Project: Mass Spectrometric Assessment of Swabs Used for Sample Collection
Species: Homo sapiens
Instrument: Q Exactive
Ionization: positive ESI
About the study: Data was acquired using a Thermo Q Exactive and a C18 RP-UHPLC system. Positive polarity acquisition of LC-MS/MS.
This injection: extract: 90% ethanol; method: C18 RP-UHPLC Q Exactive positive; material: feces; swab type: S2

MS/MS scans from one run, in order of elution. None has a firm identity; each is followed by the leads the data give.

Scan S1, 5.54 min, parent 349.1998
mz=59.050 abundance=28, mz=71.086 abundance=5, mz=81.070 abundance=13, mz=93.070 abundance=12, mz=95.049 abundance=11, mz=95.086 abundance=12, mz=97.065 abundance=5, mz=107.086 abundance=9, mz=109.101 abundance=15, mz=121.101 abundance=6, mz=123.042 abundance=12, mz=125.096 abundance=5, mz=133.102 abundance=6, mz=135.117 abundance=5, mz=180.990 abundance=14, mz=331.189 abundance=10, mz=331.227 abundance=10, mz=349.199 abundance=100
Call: Mass differences fit H2O to 331.189. Fragments with one fitting formula: 109.101 C8H13+, 95.086 C7H11+, 93.070 C7H9+, 81.070 C6H9+, 59.050 C3H7O+. Candidate ion formulas, none certain: C18H30NaO5+ 0.10. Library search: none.

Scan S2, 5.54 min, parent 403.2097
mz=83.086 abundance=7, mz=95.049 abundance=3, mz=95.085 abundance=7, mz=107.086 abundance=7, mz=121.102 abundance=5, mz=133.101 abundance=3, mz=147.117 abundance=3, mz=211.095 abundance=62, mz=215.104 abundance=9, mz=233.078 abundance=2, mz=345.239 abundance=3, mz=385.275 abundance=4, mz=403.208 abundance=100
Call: C21H32NaO6+; most likely C21H32O6 as [M+Na]+. No structure assigned.

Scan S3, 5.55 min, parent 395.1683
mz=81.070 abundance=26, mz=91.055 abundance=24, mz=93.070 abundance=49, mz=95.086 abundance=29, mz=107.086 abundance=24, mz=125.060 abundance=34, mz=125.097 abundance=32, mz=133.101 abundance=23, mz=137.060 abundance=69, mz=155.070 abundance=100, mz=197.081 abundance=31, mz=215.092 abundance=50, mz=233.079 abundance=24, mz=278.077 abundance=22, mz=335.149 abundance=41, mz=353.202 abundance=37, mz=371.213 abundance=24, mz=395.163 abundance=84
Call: Mass differences fit C2H4O2 to 335.149. C18H28NaO8+; most likely C18H28O8 as [M+Na]+. No structure assigned. This scan alone may not settle the call.

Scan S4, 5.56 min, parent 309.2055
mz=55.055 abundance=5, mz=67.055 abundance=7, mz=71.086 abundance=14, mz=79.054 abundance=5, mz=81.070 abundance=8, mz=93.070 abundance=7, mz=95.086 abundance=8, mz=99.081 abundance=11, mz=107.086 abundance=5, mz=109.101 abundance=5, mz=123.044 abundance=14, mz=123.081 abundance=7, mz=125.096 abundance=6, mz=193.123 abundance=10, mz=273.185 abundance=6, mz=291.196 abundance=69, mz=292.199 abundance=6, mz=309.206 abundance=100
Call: Mass differences fit H2O to 291.196. Tentatively the lipid FA 18:4;O2 (C18H28O4, [M+H]+).

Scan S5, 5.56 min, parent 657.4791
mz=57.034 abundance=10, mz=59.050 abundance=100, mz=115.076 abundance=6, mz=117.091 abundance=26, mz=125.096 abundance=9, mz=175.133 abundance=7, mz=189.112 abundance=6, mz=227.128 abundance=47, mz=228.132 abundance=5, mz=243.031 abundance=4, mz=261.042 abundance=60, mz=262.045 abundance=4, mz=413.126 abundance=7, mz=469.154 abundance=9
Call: [M+H]+ of C33H68O12; best candidate, uncertain: PPG (11), CC(O)COC(C)COC(C)COC(C)COC(C)COC(C)COC(C)COC(C)COC(C)COC(C)COC(C)CO. This scan alone may not settle the call.
Chance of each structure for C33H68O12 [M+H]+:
- 0.60 PPG (11), CC(O)COC(C)COC(C)COC(C)COC(C)COC(C)COC(C)COC(C)COC(C)COC(C)COC(C)CO
- 0.40 none of these

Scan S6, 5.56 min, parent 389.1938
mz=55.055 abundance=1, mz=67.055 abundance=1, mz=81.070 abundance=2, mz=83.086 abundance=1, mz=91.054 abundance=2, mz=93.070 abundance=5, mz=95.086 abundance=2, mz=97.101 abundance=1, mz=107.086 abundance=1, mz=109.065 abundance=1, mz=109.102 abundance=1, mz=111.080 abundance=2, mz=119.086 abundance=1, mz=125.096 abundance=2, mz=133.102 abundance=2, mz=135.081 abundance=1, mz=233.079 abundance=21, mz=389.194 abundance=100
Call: C20H30NaO6+; most likely C20H30O6 as [M+Na]+. No structure assigned.

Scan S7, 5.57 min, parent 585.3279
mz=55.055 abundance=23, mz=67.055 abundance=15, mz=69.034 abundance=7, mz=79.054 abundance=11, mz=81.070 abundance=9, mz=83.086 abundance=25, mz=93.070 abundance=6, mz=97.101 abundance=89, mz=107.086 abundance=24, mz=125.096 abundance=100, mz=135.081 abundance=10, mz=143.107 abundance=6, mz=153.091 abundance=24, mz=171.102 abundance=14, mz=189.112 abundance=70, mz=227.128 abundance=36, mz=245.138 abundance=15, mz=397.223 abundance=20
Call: Tentative composition C30H49O11+.

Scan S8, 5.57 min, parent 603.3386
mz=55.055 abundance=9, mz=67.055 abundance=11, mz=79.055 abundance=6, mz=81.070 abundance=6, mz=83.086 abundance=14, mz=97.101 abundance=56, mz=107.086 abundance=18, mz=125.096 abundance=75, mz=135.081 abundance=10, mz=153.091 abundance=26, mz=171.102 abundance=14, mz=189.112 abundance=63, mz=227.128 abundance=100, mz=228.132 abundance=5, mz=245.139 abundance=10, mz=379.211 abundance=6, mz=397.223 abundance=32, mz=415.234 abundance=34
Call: Tentative composition C30H51O12+.

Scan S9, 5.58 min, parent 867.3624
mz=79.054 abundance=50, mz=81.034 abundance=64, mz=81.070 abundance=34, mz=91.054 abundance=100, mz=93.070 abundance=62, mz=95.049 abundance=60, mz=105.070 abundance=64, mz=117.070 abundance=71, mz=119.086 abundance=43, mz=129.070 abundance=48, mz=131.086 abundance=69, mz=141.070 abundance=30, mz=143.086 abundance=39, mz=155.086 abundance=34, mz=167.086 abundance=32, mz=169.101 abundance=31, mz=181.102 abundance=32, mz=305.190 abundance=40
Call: Fragments with one fitting formula: 131.086 C10H11+, 117.070 C9H9+, 105.070 C8H9+, 91.054 C7H7+, 81.034 C5H5O+. Commonly read as 91.054 (benzyl or tropylium), though other structures fit. No formula scored well. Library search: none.

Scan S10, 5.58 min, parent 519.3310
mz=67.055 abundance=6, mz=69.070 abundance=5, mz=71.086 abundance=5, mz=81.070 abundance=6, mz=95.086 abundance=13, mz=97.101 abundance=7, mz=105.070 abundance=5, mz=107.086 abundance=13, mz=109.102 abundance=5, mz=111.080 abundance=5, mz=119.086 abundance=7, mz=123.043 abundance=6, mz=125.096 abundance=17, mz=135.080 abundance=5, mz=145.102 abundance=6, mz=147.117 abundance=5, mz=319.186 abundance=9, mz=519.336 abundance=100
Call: Fragments with one fitting formula: 125.096 C8H13O+, 119.086 C9H11+, 107.086 C8H11+, 97.101 C7H13+, 95.086 C7H11+. No formula scored well. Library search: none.

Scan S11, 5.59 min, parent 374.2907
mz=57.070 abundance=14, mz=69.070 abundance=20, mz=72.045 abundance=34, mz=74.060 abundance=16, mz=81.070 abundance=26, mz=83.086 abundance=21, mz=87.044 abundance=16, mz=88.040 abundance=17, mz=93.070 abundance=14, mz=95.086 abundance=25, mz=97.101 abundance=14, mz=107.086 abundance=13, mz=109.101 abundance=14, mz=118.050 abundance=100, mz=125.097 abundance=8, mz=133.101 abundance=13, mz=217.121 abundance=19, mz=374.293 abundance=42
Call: Tentative composition C20H40NO5+. The call may need more than this one scan.

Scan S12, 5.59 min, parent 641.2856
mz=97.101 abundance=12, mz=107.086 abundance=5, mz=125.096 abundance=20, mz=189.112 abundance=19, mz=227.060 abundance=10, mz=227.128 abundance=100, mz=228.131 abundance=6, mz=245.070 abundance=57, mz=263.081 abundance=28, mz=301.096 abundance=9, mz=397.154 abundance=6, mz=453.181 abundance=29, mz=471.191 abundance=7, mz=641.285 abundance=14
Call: Fragments with one fitting formula: 125.096 C8H13O+, 97.101 C7H13+. No formula scored well. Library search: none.

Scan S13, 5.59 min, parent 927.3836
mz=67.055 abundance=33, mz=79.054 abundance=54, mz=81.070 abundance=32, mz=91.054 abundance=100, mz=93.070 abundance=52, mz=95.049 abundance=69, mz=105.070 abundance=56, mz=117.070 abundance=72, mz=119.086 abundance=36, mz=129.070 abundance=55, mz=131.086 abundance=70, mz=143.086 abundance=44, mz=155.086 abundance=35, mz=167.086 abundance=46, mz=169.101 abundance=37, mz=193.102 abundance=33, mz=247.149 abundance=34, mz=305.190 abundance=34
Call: Fragments with one fitting formula: 131.086 C10H11+, 117.070 C9H9+, 105.070 C8H9+, 95.049 C6H7O+, 91.054 C7H7+. Commonly read as 91.054 (benzyl or tropylium), though other structures fit. No formula scored well. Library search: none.

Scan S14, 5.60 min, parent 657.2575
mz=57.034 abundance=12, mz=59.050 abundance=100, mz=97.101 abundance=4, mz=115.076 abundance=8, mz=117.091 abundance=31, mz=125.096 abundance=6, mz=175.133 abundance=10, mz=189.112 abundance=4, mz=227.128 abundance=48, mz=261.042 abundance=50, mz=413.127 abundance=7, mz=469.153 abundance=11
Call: Fragments with one fitting formula: 125.096 C8H13O+, 117.091 C6H13O2+, 115.076 C6H11O2+, 59.050 C3H7O+, 57.034 C3H5O+. No formula scored well. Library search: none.

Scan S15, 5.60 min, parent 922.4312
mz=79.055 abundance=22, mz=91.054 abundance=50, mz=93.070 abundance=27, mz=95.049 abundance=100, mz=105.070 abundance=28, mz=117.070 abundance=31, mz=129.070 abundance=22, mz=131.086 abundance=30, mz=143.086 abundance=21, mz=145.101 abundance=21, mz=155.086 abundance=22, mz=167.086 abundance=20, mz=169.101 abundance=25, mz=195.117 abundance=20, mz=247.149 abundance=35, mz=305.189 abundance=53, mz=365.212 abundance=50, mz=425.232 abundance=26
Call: Fragments with one fitting formula: 131.086 C10H11+, 117.070 C9H9+, 105.070 C8H9+, 95.049 C6H7O+, 91.054 C7H7+. Commonly read as 91.054 (benzyl or tropylium), though other structures fit. No formula scored well. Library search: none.

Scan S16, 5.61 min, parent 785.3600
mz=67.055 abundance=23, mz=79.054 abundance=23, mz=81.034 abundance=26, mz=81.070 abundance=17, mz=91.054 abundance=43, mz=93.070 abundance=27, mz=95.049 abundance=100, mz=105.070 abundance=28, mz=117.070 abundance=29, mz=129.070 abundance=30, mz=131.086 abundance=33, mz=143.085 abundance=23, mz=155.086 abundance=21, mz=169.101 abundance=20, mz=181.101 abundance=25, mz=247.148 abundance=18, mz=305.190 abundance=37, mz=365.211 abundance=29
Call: Fragments with one fitting formula: 131.086 C10H11+, 129.070 C10H9+, 117.070 C9H9+, 95.049 C6H7O+, 91.054 C7H7+. Commonly read as 91.054 (benzyl or tropylium), though other structures fit. No formula scored well. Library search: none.

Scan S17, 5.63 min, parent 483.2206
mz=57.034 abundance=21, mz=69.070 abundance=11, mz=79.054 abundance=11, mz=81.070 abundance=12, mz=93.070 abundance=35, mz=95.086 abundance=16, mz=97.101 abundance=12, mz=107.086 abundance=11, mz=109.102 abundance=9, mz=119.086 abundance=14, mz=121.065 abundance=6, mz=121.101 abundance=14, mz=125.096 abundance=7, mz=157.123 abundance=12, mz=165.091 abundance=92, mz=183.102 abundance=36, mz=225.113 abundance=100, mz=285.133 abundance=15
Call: Tentative composition C22H36NaO10+. Another ion of the same compound would help confirm this.

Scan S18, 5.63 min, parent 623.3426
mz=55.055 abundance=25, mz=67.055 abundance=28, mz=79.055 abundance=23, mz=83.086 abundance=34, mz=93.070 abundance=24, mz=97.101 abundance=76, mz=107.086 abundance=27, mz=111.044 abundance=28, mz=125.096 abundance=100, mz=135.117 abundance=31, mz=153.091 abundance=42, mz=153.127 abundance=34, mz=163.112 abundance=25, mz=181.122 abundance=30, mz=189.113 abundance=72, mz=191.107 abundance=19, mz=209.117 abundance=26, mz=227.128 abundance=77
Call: Fragments with one fitting formula: 153.127 C10H17O+, 135.117 C10H15+, 125.096 C8H13O+, 97.101 C7H13+, 83.086 C6H11+. Candidate ion formulas, none certain: C33H51O11+ 0.75. If right, neutral C33H50O11, [M+H]+. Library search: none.

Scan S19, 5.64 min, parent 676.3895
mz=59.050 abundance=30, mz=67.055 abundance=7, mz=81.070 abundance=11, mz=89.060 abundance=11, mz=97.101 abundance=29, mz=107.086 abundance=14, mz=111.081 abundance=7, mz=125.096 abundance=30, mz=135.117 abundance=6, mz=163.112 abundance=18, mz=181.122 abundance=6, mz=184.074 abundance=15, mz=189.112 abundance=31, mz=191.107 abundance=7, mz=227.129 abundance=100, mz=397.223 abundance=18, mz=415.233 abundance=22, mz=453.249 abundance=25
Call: C33H58NO13+; most likely C33H54O13 as [M+NH4]+. No structure assigned. This scan alone may not settle the call.

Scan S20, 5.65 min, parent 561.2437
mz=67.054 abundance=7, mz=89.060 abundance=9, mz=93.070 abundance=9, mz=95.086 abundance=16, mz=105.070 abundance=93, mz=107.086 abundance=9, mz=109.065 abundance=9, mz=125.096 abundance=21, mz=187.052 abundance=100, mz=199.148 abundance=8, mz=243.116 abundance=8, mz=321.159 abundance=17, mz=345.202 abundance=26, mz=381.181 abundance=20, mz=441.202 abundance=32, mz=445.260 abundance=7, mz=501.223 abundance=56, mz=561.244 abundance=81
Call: Mass differences fit C2H4O2 to 501.223, C6H12O6 to 381.181. Fragments with one fitting formula: 125.096 C8H13O+, 109.065 C7H9O+, 107.086 C8H11+, 105.070 C8H9+, 95.086 C7H11+. No formula scored well. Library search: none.

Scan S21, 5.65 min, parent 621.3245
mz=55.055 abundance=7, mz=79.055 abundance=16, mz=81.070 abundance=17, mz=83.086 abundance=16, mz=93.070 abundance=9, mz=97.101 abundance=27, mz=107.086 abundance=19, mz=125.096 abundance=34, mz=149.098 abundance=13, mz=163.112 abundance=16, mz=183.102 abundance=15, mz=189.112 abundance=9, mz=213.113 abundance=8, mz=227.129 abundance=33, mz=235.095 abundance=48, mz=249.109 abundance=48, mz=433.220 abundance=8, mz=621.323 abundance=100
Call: Fragments with one fitting formula: 163.112 C11H15O+, 125.096 C8H13O+, 107.086 C8H11+, 97.101 C7H13+, 81.070 C6H9+. Candidate ion formulas, none certain: C31H50NaO11+ 0.11. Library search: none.

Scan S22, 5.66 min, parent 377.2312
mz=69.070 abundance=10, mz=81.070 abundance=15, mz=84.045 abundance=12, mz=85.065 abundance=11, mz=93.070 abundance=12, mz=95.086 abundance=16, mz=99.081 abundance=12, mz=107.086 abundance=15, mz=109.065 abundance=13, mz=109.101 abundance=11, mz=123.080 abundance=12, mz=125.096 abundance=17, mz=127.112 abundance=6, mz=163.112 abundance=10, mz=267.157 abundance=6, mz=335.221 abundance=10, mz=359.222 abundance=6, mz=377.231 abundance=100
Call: Mass differences fit H2O to 359.222, C2H2O to 335.221. Tentative composition C22H33O5+. This scan alone may not settle the call.

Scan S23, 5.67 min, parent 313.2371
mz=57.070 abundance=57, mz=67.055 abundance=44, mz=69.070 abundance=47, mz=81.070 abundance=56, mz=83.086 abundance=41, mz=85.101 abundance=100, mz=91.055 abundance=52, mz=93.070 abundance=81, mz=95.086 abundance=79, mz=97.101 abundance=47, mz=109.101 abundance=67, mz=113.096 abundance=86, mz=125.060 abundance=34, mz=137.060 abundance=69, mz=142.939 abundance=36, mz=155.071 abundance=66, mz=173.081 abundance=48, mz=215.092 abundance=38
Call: Tentative composition C18H33O4+.

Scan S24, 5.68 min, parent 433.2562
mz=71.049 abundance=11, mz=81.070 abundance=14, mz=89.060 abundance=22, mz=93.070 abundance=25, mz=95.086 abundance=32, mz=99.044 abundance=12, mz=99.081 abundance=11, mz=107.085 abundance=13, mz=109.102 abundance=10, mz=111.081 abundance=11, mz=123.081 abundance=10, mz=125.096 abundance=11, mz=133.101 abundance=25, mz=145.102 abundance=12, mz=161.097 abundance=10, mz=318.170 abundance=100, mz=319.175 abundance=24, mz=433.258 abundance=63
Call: Tentative composition C23H38NaO6+. This scan alone may not settle the call.

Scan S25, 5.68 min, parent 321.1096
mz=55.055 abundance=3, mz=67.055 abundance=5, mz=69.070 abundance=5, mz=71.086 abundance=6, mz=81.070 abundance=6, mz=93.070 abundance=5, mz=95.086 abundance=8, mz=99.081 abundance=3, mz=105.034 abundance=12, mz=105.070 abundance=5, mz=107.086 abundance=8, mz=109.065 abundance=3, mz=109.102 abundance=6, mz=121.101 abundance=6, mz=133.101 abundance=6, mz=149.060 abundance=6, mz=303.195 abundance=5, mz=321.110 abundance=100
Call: Fragments with one fitting formula: 109.102 C8H13+, 107.086 C8H11+, 95.086 C7H11+, 81.070 C6H9+, 71.086 C5H11+. Candidate ion formulas, none certain: C13H22O7P+ 0.67; C18H18NaO4+ 0.17. If right, neutral C13H21O7P, [M+H]+. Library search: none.
